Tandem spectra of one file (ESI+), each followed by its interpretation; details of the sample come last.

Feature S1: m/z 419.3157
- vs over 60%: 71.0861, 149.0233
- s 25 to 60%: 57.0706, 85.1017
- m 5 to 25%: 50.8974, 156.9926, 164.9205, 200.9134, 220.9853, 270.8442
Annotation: Small ions: 149.0233 C8H5O3+, 85.1017 C6H13+, 71.0861 C5H11+. No confident formula. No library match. Eluted at 64 s.

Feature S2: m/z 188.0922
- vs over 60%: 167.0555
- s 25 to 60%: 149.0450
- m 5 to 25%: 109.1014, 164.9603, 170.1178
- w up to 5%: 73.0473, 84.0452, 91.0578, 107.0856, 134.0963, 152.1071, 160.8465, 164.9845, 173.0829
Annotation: Reads as siloxane background ion. (p = 0.95). Eluted at 71 s.

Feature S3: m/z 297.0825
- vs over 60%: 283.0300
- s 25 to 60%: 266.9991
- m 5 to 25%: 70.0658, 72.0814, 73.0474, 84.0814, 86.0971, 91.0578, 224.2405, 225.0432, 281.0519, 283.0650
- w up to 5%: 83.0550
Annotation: Likely iron adduct ion: FeC10H25O4S+. (p = 0.68). Eluted at 72 s.

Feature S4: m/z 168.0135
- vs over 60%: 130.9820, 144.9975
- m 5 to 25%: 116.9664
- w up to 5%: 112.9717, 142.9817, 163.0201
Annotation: Reads as inorganic or metal-containing ion. A better scan would help confirm this. (p = 0.78). Eluted at 72 s.

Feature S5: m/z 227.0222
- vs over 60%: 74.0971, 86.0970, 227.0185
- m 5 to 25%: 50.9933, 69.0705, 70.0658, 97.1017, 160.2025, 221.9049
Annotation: Small ions: 69.0705 C5H9+. No confident formula. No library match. Eluted at 73 s.

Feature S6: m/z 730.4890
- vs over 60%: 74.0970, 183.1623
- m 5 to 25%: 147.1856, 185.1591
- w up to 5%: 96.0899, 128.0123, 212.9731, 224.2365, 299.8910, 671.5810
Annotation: Small ions: 74.0970 C4H12N+. Formula candidates: C42H68NO9+ 0.44. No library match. Eluted at 74 s.

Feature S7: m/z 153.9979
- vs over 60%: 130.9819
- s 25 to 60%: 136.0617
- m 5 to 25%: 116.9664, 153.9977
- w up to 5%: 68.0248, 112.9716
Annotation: Reads as inorganic or metal-containing ion. (p = 0.80). Eluted at 75 s.

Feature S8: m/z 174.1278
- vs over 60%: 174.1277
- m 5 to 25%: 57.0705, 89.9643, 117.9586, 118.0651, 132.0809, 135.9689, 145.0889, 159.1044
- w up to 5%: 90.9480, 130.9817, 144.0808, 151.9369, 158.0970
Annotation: Tentatively 2,2,4-Trimethyl-1,2-dihydroquinoline, CC1=CC(C)(C)Nc2ccccc21 (C12H15N, [M+H]+). (p = 0.60). Eluted at 76 s.
Annotated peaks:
  57.0705 C4H9+
  118.0651 C8H8N+
  132.0809 C9H10N+
  144.0808 C10H10N+
  145.0889 C10H11N+•
  158.0970 C11H12N+
  159.1044 C11H13N+•
  174.1277 C12H16N+ (precursor)
Structure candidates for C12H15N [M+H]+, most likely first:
  0.60 2,2,4-Trimethyl-1,2-dihydroquinoline, CC1=CC(C)(C)Nc2ccccc21
  0.06 3-tert-butyl-1H-indole, CC(C)(C)c1c[nH]c2ccccc12
  0.04 2-tert-butyl-3H-indole, CC(C)(C)C1=Nc2ccccc2C1
  0.30 not listed

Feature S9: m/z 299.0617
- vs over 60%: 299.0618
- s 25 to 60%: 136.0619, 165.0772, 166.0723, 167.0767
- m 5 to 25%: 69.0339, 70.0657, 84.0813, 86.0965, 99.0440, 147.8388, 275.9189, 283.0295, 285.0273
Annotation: Small ions: 165.0772 C7H9N4O+, 136.0619 C5H6N5+, 99.0440 C5H7O2+, 86.0965 C5H12N+, 84.0813 C5H10N+, 70.0657 C4H8N+, 69.0339 C4H5O+. No confident formula. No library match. Eluted at 77 s.

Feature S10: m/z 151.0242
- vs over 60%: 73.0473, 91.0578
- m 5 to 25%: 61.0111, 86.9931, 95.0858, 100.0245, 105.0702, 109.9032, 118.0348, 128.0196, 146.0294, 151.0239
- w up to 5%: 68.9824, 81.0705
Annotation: No confident formula. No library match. Eluted at 78 s.

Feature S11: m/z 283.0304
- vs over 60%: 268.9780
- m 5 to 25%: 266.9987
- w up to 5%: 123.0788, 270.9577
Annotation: Reads as inorganic or metal-containing ion. (p = 0.80). Eluted at 80 s.

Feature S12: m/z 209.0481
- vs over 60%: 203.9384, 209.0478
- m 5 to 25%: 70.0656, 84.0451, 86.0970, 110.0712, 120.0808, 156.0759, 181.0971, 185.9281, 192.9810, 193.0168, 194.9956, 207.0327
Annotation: Reads as inorganic or metal-containing ion. A better scan would help confirm this. (p = 0.78). Eluted at 80 s.

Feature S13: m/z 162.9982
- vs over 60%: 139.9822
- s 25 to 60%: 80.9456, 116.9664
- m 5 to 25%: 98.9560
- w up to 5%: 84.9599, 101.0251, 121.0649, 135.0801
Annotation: Reads as inorganic or metal-containing ion. (p = 0.80). Eluted at 80 s.

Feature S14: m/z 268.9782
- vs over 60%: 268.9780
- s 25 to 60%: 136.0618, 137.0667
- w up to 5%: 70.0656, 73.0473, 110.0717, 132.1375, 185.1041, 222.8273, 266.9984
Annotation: No confident formula. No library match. Eluted at 82 s.

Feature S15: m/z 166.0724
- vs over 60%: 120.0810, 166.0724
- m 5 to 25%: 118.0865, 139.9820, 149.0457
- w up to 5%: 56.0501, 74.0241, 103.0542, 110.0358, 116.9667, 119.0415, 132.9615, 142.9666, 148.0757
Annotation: Composition C6H8N5O+; not identified further. A better scan would help confirm this. Eluted at 84 s.

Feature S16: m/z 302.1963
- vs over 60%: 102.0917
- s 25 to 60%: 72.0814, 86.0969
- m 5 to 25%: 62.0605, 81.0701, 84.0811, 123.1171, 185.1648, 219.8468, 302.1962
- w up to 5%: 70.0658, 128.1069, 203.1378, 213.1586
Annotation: Ion formula probably C15H28NO5+. (p = 0.74). Eluted at 87 s.
Annotated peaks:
  62.0605 C2H8NO+
  70.0658 C4H8N+
  72.0814 C4H10N+
  81.0701 C6H9+
  84.0811 C5H10N+
  86.0969 C5H12N+
  102.0917 C5H12NO+
  123.1171 C9H15+
  128.1069 C7H14NO+
  302.1962 C15H28NO5+ (precursor)
Structure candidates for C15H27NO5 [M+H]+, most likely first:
  0.18 CC1(C)CC(OC(=O)CCC(=O)O)CC(C)(C)N1CCO
  0.05 CCON1C(C)(C)CC(OC(=O)CCC(=O)O)CC1(C)C
  0.77 not listed

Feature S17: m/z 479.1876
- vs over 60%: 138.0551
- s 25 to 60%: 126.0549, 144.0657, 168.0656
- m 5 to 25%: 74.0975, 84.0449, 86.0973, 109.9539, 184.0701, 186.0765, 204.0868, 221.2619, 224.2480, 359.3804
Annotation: Likely (NAG)(NAM)-None, CC(=O)NC1C(OC2C(CO)OC(O)C(NC(C)=O)C2OC(C)C(=O)O)OC(CO)C(O)C1O or a close isomer (C19H32N2O13, [M+H-H2O]+). (p = 0.80). Eluted at 88 s.
Annotated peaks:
  74.0975 C4H12N+
  84.0449 C4H6NO+
  86.0973 C5H12N+
  126.0549 C6H8NO2+
  138.0551 C7H8NO2+
  144.0657 C6H10NO3+
  168.0656 C8H10NO3+
  186.0765 C8H12NO4+
  204.0868 C8H14NO5+
Structure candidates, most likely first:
  0.47 (NAG)(NAM)-None, CC(=O)NC1C(OC2C(CO)OC(O)C(NC(C)=O)C2OC(C)C(=O)O)OC(CO)C(O)C1O as [M+H-H2O]+
  0.07 (NAG)(anNAM)-None, CC(=O)NC1C(OC2C3COC(O3)C(NC(C)=O)C2OC(C)C(=O)O)OC(CO)C(O)C1O as [M+H]+
  0.07 beta-MurNAc-(1->4)-GlcpNAc, CC(=O)NC1C(O)OC(CO)C(OC2OC(CO)C(O)C(OC(C)C(=O)O)C2NC(C)=O)C1O as [M+H-H2O]+
  0.03 CC(=O)NC1C(OC(=O)C(C)OC2C(O)C(CO)OC(O)C2NC(C)=O)OC(CO)C(O)C1O as [M+H-H2O]+
  0.36 not listed

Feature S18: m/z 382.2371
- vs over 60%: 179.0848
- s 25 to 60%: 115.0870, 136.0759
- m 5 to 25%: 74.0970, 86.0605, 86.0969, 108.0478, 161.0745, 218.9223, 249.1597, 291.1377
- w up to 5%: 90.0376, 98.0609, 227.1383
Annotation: Small ions: 136.0759 C8H10NO+, 115.0870 C5H11N2O+, 86.0969 C5H12N+, 86.0605 C4H8NO+, 74.0970 C4H12N+. No confident formula. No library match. Eluted at 90 s.

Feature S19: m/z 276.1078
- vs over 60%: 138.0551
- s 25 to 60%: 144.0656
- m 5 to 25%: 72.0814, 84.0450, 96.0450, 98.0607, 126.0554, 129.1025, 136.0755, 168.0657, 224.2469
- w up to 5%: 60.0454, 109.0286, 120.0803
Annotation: [M+H-H2O]+ of C11H19NO8, probably N-Acetylmuramic Acid, CC(=O)NC1C(O)OC(CO)C(O)C1OC(C)C(=O)O. Class: Organooxygen compounds. (p = 0.75). Eluted at 92 s.
Annotated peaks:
  60.0454 C2H6NO+
  72.0814 C4H10N+
  84.0450 C4H6NO+
  96.0450 C5H6NO+
  98.0607 C5H8NO+
  109.0286 C6H5O2+
  120.0803 C8H10N+
  126.0554 C6H8NO2+
  136.0755 C8H10NO+
  138.0551 C7H8NO2+
  144.0656 C6H10NO3+
  168.0657 C8H10NO3+
Structure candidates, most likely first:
  0.75 N-Acetylmuramic Acid, CC(=O)NC1C(O)OC(CO)C(O)C1OC(C)C(=O)O as [M+H-H2O]+
  0.13 CC(O)=NC1C2OCC(O2)C(O)C1OC(C)C(=O)O as [M+H]+
  0.12 not listed

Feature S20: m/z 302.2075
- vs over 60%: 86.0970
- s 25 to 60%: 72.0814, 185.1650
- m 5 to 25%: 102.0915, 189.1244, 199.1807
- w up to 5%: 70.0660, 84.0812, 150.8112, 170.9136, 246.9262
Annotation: Tentatively Ile-Val-Ala, CCC(C)C(N)C(=O)NC(C(=O)NC(C)C(=O)O)C(C)C or a related isomer (C14H27N3O4, [M+H]+). (p = 0.51). Eluted at 93 s.
Annotated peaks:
  72.0814 C4H10N+
  86.0970 C5H12N+
  102.0915 C5H12NO+
  185.1650 C10H21N2O+
  189.1244 C8H17N2O3+
  199.1807 C11H23N2O+
Structure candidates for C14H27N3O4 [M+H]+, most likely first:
  0.24 Ile-Val-Ala, CCC(C)C(N)C(=O)NC(C(=O)NC(C)C(=O)O)C(C)C
  0.04 Val-Ile-Ala, CCC(C)C(NC(=O)C(N)C(C)C)C(=O)NC(C)C(=O)O
  0.03 Leu-Val-Ala, CC(C)CC(N)C(=O)NC(C(=O)NC(C)C(=O)O)C(C)C
  0.69 not listed

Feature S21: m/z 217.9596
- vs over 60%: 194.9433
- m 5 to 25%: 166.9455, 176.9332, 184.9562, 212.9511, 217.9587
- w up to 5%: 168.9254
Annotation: Reads as inorganic or metal-containing ion. (p = 0.80). Eluted at 98 s.

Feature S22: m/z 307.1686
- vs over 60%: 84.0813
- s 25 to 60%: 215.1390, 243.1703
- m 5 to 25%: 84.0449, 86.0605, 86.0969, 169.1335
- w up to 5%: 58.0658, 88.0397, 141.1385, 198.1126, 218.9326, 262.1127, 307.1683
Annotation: Formula candidates: C13H27N2O4S+ 0.84. If right, neutral C13H26N2O4S, [M+H]+. Under C13H27N2O4S+: assigned ions: 243.1703 C12H23N2O3+, 215.1390 C10H19N2O3+, 169.1335 C9H17N2O+, 141.1385 C8H17N2+, 86.0969 C5H12N+, 86.0605 C4H8NO+, 84.0813 C5H10N+, 84.0449 C4H6NO+. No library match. Eluted at 102 s.

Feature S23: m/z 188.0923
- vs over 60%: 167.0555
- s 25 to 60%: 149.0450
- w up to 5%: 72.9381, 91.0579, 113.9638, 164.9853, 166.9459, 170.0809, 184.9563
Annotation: Reads as siloxane background ion. (p = 0.95). Eluted at 103 s.

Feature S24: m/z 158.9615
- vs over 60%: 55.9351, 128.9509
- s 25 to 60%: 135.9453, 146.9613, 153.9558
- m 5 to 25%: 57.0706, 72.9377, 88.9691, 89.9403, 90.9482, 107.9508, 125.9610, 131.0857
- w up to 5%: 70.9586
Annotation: Reads as inorganic or metal-containing ion. (p = 0.80). Eluted at 104 s.

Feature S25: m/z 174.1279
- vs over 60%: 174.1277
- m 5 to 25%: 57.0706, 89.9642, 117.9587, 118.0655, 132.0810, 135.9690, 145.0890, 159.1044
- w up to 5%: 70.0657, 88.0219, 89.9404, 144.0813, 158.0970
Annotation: Tentatively 2,2,4-Trimethyl-1,2-dihydroquinoline, CC1=CC(C)(C)Nc2ccccc21 (C12H15N, [M+H]+). (p = 0.60). Eluted at 107 s.
Annotated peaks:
  57.0706 C4H9+
  70.0657 C4H8N+
  118.0655 C8H8N+
  132.0810 C9H10N+
  144.0813 C10H10N+
  145.0890 C10H11N+•
  158.0970 C11H12N+
  159.1044 C11H13N+•
  174.1277 C12H16N+ (precursor)
Structure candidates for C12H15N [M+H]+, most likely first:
  0.60 2,2,4-Trimethyl-1,2-dihydroquinoline, CC1=CC(C)(C)Nc2ccccc21
  0.06 3-tert-butyl-1H-indole, CC(C)(C)c1c[nH]c2ccccc12
  0.04 2-tert-butyl-3H-indole, CC(C)(C)C1=Nc2ccccc2C1
  0.30 not listed

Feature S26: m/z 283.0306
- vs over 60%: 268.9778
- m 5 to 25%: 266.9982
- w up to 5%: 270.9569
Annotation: Reads as inorganic or metal-containing ion. (p = 0.80). Eluted at 107 s.

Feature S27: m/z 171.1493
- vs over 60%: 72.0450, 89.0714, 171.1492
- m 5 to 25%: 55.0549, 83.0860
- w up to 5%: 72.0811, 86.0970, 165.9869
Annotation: Likely formula C9H18N2O ([M+H]+, ion C9H19N2O+). (p = 0.90). Eluted at 108 s.
Annotated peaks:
  55.0549 C4H7+
  72.0450 C3H6NO+
  83.0860 C6H11+
  89.0714 C3H9N2O+
  171.1492 C9H19N2O+ (precursor)
Structure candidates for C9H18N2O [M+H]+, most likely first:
  0.28 3-Cyclohexyl-1,1-dimethylurea, CN(C)C(=O)NC1CCCCC1
  0.72 not listed

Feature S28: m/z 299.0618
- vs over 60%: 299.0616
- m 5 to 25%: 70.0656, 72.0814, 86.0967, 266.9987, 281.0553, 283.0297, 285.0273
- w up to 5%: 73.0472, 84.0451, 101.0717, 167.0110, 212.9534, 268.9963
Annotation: Reads as metal adduct ion. (p = 0.50). Eluted at 109 s.

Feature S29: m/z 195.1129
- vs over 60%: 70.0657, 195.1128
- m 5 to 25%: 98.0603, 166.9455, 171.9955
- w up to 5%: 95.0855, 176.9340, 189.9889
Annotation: Tentatively O=C1C2CCCN2C(=O)C2CCCN12 or a related isomer (C10H14N2O2, [M+H]+). (p = 0.57). Eluted at 120 s.
Annotated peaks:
  70.0657 C4H8N+
  95.0855 C7H11+
  98.0603 C5H8NO+
  195.1128 C10H15N2O2+ (precursor)
Structure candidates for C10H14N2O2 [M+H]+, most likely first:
  0.57 O=C1C2CCCN2C(=O)C2CCCN12
  0.04 C=CCC1NC(=O)C2CCCN2C1=O
  0.39 not listed

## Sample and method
Organism: Fischerella muscicola PCC 7414
MS platform: Q Exactive HF
Preparation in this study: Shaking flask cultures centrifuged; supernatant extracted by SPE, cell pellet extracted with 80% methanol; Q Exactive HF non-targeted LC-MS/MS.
Setting: shaking flask culture
Extract: solid phase extraction
Material: culture supernatant
Dataset: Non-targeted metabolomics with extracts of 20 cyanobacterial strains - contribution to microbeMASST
